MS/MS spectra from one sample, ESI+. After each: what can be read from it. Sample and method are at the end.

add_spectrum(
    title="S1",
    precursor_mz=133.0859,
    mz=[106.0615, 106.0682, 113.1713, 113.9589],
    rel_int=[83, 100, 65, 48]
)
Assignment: Best ion formula, uncertain: C6H13O3+. Some main peaks are unassigned, so the spectrum may be mixed. RT = 6.5 min Collision energy 15.

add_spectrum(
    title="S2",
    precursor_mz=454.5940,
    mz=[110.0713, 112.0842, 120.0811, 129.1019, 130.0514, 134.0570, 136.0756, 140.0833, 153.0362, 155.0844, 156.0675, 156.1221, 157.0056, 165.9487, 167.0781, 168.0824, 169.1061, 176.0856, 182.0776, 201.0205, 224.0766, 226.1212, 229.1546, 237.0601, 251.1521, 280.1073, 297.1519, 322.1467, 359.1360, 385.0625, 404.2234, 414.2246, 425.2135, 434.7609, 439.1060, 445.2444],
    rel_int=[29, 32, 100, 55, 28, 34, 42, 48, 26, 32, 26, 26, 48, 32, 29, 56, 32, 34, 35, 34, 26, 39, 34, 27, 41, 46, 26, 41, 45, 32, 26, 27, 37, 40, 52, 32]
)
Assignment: Small ions: 120.0811 C8H10N+. Often a marker: 120.0811 (phenylalanine immonium); isomers are possible. No formula scored well. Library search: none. The spectrum may be mixed. RT = 7.0 min Collision energy 15.

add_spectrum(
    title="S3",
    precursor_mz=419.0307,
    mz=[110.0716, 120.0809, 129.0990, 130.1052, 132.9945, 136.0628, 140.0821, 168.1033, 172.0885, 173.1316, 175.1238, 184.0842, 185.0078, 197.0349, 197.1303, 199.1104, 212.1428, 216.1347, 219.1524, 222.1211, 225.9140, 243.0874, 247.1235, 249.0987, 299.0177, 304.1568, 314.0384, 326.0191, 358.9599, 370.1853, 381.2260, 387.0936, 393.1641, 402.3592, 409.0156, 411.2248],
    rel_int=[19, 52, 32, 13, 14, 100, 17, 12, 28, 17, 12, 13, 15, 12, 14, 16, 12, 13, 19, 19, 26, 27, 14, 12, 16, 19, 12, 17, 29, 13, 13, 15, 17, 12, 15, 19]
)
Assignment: Small ions: 168.1033 C9H14NO2+, 120.0809 C8H10N+. Often a marker: 120.0809 (phenylalanine immonium); isomers are possible. No formula scored well. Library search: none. The spectrum may be mixed. RT = 7.3 min Collision energy 15.

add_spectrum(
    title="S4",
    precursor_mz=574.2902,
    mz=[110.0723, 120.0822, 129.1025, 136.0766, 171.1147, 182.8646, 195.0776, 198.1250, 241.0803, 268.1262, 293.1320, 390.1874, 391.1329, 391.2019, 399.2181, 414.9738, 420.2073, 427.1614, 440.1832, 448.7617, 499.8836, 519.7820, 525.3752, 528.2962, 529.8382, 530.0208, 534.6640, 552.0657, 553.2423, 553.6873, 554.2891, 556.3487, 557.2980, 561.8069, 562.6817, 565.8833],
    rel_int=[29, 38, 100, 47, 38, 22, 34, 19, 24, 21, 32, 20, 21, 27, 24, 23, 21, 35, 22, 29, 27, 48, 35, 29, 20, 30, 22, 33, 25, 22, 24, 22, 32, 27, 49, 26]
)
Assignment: Small ions: 136.0766 C8H10NO+. Often a marker: 136.0766 (tyrosine immonium); isomers are possible. No formula scored well. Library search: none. The spectrum may be mixed. RT = 7.4 min Collision energy 15.

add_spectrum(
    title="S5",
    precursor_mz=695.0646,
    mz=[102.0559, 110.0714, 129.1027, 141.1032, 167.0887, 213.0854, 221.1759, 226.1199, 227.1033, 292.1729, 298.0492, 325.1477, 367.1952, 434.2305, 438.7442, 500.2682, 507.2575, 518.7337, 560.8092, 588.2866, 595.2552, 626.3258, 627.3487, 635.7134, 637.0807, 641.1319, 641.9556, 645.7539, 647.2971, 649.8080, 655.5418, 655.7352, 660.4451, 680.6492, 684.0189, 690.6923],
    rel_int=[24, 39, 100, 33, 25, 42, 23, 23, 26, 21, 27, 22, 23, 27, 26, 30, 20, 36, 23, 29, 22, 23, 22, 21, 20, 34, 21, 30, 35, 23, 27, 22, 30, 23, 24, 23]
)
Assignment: Small ions: 141.1032 C7H13N2O+, 102.0559 C4H8NO2+. No formula scored well. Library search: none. The spectrum may be mixed. RT = 7.7 min Collision energy 15.

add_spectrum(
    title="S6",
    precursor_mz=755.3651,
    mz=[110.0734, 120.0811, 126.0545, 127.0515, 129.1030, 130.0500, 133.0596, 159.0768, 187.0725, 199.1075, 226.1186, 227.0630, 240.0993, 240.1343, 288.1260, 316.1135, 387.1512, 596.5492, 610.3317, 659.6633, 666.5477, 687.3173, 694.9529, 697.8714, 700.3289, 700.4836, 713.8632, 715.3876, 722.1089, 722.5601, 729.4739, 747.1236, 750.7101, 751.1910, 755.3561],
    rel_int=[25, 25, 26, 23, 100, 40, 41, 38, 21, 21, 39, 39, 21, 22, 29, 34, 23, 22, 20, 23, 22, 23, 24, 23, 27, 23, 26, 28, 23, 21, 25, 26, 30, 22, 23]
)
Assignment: Small ions: 130.0500 C5H8NO3+, 129.1030 C6H13N2O+, 120.0811 C8H10N+. Often a marker: 120.0811 (phenylalanine immonium); isomers are possible. No formula scored well. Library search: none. The spectrum may be mixed. RT = 8.2 min Collision energy 15.

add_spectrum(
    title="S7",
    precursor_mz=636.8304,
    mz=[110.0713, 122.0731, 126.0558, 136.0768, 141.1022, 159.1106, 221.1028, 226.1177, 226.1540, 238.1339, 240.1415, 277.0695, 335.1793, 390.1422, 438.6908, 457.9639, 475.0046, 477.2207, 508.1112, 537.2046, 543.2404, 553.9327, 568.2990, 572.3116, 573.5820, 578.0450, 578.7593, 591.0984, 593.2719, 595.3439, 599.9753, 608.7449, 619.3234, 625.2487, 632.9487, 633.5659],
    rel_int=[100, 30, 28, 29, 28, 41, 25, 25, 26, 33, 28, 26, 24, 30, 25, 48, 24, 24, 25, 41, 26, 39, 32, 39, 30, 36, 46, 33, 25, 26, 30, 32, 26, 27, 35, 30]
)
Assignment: Small ions: 136.0768 C8H10NO+, 126.0558 C6H8NO2+. Often a marker: 136.0768 (tyrosine immonium); isomers are possible. No formula scored well. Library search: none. The spectrum may be mixed. RT = 8.3 min Collision energy 15.

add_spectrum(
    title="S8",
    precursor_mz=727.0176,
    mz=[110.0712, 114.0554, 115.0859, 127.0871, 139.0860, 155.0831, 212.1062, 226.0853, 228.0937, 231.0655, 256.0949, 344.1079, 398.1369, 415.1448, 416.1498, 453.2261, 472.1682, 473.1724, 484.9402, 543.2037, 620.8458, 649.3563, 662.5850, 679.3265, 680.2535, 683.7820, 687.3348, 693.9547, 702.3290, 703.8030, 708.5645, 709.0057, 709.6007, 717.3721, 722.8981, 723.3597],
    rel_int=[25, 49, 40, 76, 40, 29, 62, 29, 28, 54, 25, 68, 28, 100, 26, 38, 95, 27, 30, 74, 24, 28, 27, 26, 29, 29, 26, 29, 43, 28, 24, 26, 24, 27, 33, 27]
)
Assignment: Small ions: 115.0859 C5H11N2O+, 114.0554 C5H8NO2+. No formula scored well. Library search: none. The spectrum may be mixed. RT = 8.4 min Collision energy 15.

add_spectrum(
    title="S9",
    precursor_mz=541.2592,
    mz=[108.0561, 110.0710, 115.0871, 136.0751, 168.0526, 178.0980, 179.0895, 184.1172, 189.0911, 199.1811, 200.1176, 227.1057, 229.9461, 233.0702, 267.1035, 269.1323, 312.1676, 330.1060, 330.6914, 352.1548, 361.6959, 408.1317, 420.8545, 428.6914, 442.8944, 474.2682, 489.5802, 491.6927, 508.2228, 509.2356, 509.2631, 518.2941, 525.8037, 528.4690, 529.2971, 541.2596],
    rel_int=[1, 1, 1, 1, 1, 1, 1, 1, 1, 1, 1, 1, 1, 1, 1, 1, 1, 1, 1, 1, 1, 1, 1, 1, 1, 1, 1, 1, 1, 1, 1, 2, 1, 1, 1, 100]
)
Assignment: Mass differences fit CH4O to 509.2356. Best ion formula, uncertain: C22H46KO12+. Another ion of the same compound would help confirm this. RT = 8.5 min Collision energy 15.

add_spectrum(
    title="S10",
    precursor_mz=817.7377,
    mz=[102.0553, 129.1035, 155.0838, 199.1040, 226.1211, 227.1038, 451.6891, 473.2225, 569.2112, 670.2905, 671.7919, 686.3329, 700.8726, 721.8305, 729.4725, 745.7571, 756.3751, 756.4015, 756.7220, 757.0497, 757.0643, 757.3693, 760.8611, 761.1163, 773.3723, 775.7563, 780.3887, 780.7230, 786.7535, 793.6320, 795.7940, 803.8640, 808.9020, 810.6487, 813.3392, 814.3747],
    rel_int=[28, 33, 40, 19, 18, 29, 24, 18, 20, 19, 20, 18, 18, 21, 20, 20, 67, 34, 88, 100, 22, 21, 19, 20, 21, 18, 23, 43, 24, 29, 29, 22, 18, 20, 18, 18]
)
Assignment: Small ions: 129.1035 C6H13N2O+, 102.0553 C4H8NO2+. No formula scored well. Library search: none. The spectrum may be mixed. RT = 8.5 min Collision energy 15.

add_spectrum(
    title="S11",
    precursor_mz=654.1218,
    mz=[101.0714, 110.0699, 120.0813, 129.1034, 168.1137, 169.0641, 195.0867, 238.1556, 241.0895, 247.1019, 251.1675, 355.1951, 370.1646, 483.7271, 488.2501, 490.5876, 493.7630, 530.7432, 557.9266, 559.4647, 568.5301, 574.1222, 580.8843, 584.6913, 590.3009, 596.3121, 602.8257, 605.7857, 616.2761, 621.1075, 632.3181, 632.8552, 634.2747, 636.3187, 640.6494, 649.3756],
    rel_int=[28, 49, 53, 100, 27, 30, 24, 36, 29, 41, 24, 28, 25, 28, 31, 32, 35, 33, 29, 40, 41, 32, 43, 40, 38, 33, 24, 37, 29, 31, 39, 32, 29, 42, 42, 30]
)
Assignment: Small ions: 129.1034 C6H13N2O+, 120.0813 C8H10N+, 101.0714 C4H9N2O+. Often a marker: 120.0813 (phenylalanine immonium); isomers are possible. No formula scored well. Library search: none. The spectrum may be mixed. RT = 8.6 min Collision energy 15.

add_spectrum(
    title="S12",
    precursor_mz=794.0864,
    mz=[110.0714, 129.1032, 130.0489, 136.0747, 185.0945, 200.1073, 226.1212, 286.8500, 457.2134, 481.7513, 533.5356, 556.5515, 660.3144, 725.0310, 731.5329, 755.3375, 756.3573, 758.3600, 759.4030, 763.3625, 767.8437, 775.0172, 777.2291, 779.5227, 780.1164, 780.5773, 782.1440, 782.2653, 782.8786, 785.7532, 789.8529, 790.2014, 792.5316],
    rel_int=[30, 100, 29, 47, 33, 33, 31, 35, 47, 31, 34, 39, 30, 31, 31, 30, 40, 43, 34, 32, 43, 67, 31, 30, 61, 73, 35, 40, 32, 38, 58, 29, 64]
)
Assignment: [M+H]+ of C34H27N5O12S3, probably Durazol blue 4R (acid form), COc1cc(N=Nc2cc(S(=O)(=O)O)cc3cc(S(=O)(=O)O)cc(O)c23)c(C)cc1N=Nc1c(S(=O)(=O)O)cc2cc(Nc3ccccc3)ccc2c1O. Some main peaks are unassigned, so the spectrum may be mixed. The spectrum may be mixed. RT = 8.6 min Collision energy 15.

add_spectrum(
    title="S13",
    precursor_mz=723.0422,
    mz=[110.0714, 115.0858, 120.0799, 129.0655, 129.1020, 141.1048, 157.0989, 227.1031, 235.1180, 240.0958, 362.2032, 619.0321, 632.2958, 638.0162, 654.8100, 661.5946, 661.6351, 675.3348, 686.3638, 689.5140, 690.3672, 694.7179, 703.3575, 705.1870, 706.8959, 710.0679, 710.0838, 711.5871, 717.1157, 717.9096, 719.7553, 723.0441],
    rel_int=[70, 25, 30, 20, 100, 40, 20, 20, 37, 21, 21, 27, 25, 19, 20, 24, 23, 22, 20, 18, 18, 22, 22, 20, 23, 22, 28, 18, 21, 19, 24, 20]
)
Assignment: Small ions: 129.0655 C5H9N2O2+, 115.0858 C5H11N2O+. No formula scored well. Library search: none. The spectrum may be mixed. RT = 9.6 min Collision energy 15.

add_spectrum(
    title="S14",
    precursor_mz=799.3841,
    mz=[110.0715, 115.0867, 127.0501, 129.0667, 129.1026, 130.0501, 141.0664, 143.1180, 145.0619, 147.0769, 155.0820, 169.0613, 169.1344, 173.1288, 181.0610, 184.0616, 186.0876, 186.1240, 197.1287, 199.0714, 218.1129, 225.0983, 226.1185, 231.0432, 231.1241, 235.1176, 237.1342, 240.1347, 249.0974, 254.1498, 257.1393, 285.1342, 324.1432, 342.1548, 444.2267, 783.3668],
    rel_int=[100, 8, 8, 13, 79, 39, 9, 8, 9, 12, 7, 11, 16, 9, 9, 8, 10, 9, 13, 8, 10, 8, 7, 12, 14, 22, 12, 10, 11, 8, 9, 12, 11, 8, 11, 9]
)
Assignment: Small ions: 169.1344 C9H17N2O+, 130.0501 C5H8NO3+, 115.0867 C5H11N2O+. No formula scored well. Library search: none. The spectrum may be mixed. RT = 9.7 min Collision energy 15.

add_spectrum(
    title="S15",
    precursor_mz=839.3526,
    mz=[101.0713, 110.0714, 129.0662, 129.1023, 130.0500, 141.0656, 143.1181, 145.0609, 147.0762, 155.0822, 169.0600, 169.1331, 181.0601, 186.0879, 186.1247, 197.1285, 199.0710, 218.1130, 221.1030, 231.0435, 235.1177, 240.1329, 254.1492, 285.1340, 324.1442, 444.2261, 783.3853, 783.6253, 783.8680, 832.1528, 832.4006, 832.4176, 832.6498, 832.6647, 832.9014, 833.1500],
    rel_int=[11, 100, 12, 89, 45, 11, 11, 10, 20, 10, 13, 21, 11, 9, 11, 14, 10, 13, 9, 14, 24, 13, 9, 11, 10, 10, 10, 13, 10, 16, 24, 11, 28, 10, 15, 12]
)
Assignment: Small ions: 130.0500 C5H8NO3+, 101.0713 C4H9N2O+. No formula scored well. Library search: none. The spectrum may be mixed. RT = 9.7 min Collision energy 15.

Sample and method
Instrument: Waters SYNAPT G2-S
